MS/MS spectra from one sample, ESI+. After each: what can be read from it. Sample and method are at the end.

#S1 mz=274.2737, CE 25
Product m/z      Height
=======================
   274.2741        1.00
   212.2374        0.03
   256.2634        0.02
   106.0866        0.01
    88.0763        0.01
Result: C16H36NO2+; most likely C16H35NO2 as [M+H]+. No structure assigned. (p = 0.77). RT = 1.1 min.
Annotated peaks: m/z 88.0763 C4H10NO+; m/z 106.0866 C4H12NO2+; m/z 212.2374 C14H30N+ (loss of C2H6O2); m/z 274.2741 C16H36NO2+ precursor
Structure candidates for C16H35NO2 [M+H]+, most likely first: 34% Lauryldiethanolamine, CCCCCCCCCCCCN(CCO)CCO; 66% something else

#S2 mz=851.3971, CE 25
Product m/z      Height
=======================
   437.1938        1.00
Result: Best ion formula, uncertain: C48H60NaO12+. RT = 1.1 min

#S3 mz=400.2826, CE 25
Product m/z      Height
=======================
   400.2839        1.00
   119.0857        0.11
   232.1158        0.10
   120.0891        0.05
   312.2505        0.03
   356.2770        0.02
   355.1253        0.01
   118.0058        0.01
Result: Ion formula C20H43KNO4+; adduct and structure open. Another ion of the same compound would help confirm this. RT = 1.0 min

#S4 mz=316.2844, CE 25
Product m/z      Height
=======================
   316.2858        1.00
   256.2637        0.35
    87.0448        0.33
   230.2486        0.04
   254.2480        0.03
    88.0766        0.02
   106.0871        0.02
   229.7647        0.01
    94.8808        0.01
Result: [M+H]+ of C18H37NO3; a weak lead is 2-[dodecyl(2-hydroxyethyl)amino]ethyl acetate, CCCCCCCCCCCCN(CCO)CCOC(C)=O or something close to it. (p = 0.58). RT = 1.1 min.
Annotated peaks: m/z 87.0448 C4H7O2+; m/z 88.0766 C4H10NO+; m/z 106.0871 C4H12NO2+; m/z 230.2486 C14H32NO+ (loss of C4H6O2); m/z 254.2480 C16H32NO+ (loss of C2H6O2); m/z 256.2637 C16H34NO+ (loss of C2H4O2); m/z 316.2858 C18H38NO3+ precursor
Structure candidates for C18H37NO3 [M+H]+, most likely first: 58% 2-[dodecyl(2-hydroxyethyl)amino]ethyl acetate, CCCCCCCCCCCCN(CCO)CCOC(C)=O; 42% something else

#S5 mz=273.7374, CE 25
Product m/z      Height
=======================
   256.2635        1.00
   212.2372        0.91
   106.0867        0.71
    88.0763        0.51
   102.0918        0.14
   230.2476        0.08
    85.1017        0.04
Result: No annotation. RT = 1.1 min

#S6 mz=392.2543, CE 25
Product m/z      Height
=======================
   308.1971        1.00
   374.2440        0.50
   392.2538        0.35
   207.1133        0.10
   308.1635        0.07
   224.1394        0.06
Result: C21H34N3O4+; most likely C21H33N3O4 as [M+H]+. No structure assigned. RT = 1.1 min

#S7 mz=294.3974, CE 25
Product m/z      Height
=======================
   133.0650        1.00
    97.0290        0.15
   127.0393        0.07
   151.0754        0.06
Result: No annotation. RT = 1.1 min

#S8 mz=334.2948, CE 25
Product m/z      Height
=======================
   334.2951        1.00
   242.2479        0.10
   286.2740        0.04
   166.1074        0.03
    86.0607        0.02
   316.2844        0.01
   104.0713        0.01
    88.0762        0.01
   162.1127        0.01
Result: C18H40NO4+; most likely C18H39NO4 as [M+H]+. No structure assigned. RT = 1.1 min

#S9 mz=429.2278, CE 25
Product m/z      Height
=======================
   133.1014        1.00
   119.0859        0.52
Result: Ion formula C25H33O6+; adduct and structure open. This scan alone may not settle the call. (p = 0.97). RT = 1.1 min.
Annotated peaks: m/z 119.0859 C9H11+; m/z 133.1014 C10H13+

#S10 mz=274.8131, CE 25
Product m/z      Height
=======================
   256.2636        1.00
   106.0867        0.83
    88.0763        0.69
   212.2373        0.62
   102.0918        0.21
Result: Not annotated. The spectrum may be mixed. RT = 1.1 min

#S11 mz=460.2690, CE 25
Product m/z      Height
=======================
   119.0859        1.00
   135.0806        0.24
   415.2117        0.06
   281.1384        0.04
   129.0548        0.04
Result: Small ions: 135.0806 C9H11O+, 119.0859 C9H11+. RT = 1.1 min

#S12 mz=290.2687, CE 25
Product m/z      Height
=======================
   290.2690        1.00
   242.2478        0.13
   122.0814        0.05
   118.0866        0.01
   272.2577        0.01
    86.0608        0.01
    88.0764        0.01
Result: C16H36NO3+; most likely C16H35NO3 as [M+H]+. No structure assigned. RT = 1.1 min

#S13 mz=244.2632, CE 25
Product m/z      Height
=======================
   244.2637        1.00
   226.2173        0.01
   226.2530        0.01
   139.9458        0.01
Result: Best ion formula, uncertain: C15H34NO+. This scan alone may not settle the call. RT = 1.1 min

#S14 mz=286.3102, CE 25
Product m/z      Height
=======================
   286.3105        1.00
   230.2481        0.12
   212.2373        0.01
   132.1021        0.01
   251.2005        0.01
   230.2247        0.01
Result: C18H40NO+; most likely C18H39NO as [M+H]+. No structure assigned. This scan alone may not settle the call. (p = 0.71). RT = 1.1 min.
Annotated peaks: m/z 212.2373 C14H30N+ (loss of C4H10O); m/z 230.2481 C14H32NO+ (loss of C4H8); m/z 286.3105 C18H40NO+ precursor

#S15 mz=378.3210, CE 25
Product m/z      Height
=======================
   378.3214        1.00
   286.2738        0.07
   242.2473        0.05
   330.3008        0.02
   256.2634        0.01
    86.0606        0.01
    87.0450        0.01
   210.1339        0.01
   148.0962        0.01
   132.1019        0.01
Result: C20H44NO5+; most likely C20H44NO5 as [M]+. No structure assigned. RT = 1.1 min

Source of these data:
Acquired on: Thermo Q Exactive Orbitrap
Run type: pooled QC
Method: positive ion mode
Run details: chromatography: Reversed phase; ACQUITY UPLC CSH C18 (150 x 2.1mm,1.7um); material: Renal cancer cells (RCC4)
Project: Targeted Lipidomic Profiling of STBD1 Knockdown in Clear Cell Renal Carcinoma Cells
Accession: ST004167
